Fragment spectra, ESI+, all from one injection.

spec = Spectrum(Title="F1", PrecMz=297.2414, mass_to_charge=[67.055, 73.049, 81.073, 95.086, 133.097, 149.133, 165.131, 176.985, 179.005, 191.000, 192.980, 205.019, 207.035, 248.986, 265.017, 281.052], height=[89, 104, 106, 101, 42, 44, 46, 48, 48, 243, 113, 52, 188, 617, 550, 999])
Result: Likely siloxane background ion. Confidence 0.95. RT = 1542 s

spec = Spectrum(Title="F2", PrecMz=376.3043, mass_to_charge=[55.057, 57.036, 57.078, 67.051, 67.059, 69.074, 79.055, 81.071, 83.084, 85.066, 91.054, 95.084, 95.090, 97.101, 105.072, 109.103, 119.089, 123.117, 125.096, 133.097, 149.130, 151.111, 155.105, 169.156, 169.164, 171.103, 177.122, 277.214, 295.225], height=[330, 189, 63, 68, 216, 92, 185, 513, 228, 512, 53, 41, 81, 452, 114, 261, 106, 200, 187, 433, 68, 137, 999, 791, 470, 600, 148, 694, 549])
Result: Likely formula C20H38O5 ([M+NH4]+, ion C20H42NO5+). RT = 1544 s

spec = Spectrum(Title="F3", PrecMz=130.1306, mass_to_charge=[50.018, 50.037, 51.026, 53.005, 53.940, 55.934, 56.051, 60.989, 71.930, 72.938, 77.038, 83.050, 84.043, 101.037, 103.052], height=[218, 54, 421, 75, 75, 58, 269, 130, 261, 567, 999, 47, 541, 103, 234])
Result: Best ion formula, uncertain: C8H17O+. What was isolated is the M+1 isotope of that ion. RT = 1545 s

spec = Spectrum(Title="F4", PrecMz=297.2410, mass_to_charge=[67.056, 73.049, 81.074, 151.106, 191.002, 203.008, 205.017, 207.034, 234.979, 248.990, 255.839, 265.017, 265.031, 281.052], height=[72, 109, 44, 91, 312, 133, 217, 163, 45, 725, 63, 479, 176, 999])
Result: Likely siloxane background ion. Confidence 0.95. RT = 1545 s

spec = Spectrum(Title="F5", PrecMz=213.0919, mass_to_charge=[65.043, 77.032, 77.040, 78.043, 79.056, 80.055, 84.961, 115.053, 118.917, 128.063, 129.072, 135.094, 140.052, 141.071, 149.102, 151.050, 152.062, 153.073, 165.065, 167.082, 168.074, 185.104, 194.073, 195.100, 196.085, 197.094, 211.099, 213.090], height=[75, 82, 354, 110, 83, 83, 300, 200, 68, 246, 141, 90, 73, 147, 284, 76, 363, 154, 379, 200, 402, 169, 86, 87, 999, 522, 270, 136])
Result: Best ion formula, uncertain: C14H13O2+. This spectrum alone may not be enough to confirm it. Much of the strong signal is not assigned to this ion. RT = 1553 s

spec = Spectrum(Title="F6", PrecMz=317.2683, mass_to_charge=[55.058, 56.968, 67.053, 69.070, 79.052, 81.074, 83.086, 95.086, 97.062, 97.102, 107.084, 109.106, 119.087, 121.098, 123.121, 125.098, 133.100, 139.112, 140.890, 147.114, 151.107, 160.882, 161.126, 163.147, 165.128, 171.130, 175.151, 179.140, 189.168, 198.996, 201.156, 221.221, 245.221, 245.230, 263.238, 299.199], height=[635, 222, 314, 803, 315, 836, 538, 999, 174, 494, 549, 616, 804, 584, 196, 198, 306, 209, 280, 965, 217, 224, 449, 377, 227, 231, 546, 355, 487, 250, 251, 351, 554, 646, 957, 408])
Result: The ion is C18H37O4+. Much of the strong signal is not assigned to this ion. RT = 1559 s

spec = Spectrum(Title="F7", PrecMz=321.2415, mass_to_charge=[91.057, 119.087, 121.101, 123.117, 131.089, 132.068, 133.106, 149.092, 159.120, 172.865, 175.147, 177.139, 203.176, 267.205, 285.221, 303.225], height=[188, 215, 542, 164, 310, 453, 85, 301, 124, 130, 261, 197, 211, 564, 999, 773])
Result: Likely formula C20H32O3 ([M+H]+, ion C20H33O3+). Much of the strong signal is not assigned to this ion. RT = 1560 s

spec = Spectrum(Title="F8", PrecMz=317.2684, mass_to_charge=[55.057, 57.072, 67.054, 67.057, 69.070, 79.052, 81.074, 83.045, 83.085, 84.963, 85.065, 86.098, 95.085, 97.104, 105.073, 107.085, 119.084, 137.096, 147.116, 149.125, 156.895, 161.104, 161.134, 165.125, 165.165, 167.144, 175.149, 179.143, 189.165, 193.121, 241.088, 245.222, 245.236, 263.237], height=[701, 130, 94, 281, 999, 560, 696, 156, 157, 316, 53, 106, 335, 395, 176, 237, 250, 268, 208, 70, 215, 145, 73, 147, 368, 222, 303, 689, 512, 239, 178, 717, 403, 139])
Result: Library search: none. No formula scored well. Precursor loses 3 H2O to 263.237. By mass alone: 83.085 C6H11+, 69.070 C5H9+, 67.054 C5H7+. RT = 1563 s

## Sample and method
Source given for the study: vinegar
MS platform: Agilent 5977B,  TripleTOF5600
Material: commercial vinegar
Study: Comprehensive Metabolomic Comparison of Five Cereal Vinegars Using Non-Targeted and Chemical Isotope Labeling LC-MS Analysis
